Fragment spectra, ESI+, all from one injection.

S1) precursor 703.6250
[703.625, 30] "C42H84N2NaO4+ (precursor)", [682.587, 10], [666.590, 8], [665.590, 7], [603.528, 7] "C37H72NaO4+", [577.498, 6], [576.504, 34], [575.497, 100] "C35H68NaO4+", [574.487, 7], [418.345, 5]
[402.351, 5], [401.345, 22] "C24H46N2NaO+", [385.325, 20], [384.324, 29], [365.103, 5], [337.272, 6], [313.267, 8], [263.233, 11], [183.041, 12], [151.149, 4] "C11H19+"
[109.101, 9] "C8H13+", [105.069, 6]
Interpretation: Ion C42H84N2NaO4+, likely [M+Na]+ of C42H84N2O4; structure open. Class: Fatty Acyls. This ion alone may not settle the call. (p = 0.89). It comes off at 9.7 min.

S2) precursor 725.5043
[725.494, 7], [723.597, 6], [723.487, 48], [723.128, 23], [722.794, 17], [722.482, 21], [721.984, 6], [721.474, 5], [603.529, 5], [602.515, 11]
[601.509, 39], [600.498, 46], [599.496, 100], [598.484, 18], [597.475, 36], [596.470, 15], [575.497, 19], [551.500, 5] "C35H67O4+", [467.247, 6], [384.319, 8]
[338.269, 7], [337.266, 17], [263.232, 13], [261.217, 6], [183.038, 13], [175.145, 7], [163.149, 6] "C12H19+", [161.132, 6] "C12H17+", [149.130, 5], [148.996, 53]
[137.130, 5] "C10H17+", [123.115, 7] "C9H15+", [121.095, 7], [109.098, 8], [105.069, 4] "C8H9+", [95.086, 5] "C7H11+"
Interpretation: Ion C41H74O8P+, likely [M+H]+ of C41H73O8P; structure open. Class: Glycerophospholipids. (p = 0.86). It comes off at 10.0 min.
Chance of each structure for C41H73O8P [M+H]+: CCCCCC=CCC=CCCCCCCCC(=O)OCC(COP(=O)(O)OCC)OC(=O)CCCCCCCC=CCC=CCCCCC (0.30); CCC=CCC=CCC=CCCCCCCCCCC(=O)OC(COC(=O)CCCCCCCC=CCCCCCC)COP(=O)(O)OCC (0.07); CCCCC=CCC=CCCCCCCCC(=O)OCC(COP(=O)(O)OCC)OC(=O)CCCCCCCC=CCC=CCCCCCC (0.03); other (0.60)

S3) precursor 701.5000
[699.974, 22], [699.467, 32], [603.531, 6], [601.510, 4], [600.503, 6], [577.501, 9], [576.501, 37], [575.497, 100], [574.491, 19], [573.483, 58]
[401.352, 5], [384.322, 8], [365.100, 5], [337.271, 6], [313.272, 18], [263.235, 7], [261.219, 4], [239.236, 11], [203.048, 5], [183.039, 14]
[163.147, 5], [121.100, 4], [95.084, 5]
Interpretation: Tentative composition C40H70NaO8+. This ion alone may not settle the call. It comes off at 10.0 min.

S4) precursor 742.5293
[621.472, 8], [617.444, 6], [603.518, 12], [602.516, 50], [601.511, 100], [600.498, 6], [599.496, 13], [598.481, 4], [339.285, 6] "C21H39O3+", [337.270, 7] "C21H37O3+"
[307.277, 4], [306.277, 7] "C20H36NO+", [265.251, 5] "C18H33O+", [263.230, 7], [148.995, 14], [109.099, 6]
Interpretation: Tentative composition C41H77NO8P+. A better scan would help confirm this. (p = 0.52). It comes off at 10.3 min.

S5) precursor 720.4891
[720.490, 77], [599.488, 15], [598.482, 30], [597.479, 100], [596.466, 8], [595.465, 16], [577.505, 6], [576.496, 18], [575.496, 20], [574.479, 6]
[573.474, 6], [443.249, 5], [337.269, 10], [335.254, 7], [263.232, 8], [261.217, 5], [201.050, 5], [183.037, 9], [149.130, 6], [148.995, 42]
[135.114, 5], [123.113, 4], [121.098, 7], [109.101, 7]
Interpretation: Candidate ion formulas, none certain: C39H72NNaO7P+ (score 0.12, explains 100%). It comes off at 10.6 min.

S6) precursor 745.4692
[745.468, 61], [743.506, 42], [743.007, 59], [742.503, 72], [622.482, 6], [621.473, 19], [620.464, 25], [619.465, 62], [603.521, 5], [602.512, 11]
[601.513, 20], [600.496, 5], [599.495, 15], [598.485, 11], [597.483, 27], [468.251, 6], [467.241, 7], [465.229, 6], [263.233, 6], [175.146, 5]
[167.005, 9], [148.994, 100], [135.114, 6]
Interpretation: Tentative composition C41H71NaO8P+. A better scan would help confirm this. Some main peaks are unassigned, so the spectrum may be mixed. It comes off at 10.6 min.

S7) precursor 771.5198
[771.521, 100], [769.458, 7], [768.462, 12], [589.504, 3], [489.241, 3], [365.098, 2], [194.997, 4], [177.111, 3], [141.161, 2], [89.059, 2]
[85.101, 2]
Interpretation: Fragments with one fitting formula: 89.059 C4H9O2+, 85.101 C6H13+. It comes off at 10.7 min.

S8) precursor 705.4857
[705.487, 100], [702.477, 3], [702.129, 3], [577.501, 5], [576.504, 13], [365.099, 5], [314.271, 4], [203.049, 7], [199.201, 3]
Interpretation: Candidate ion formulas, none certain: C41H70O7P+ (score 0.12, explains 71%). It comes off at 11.0 min.

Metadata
Source given for the study: food metagenome
MS platform: maXis
Preparation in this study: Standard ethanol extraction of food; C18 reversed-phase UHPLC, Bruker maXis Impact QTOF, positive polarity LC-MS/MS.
Study design: Untargeted LC-MS/MS profiling of many fruit, vegetable and mixed food items from the Global FoodOmics project, each extracted with ethanol. The design is a catalogue of different foods, with blanks and standard mixes.
Extract: ethanol
Method: C18 UHPLC, positive mode, maXis Impact
Material: Orange_raw
Dataset: GFOP - Food - plate26 fruit/veg mixed
Tags: GFOP, food, fruit, mixed foods
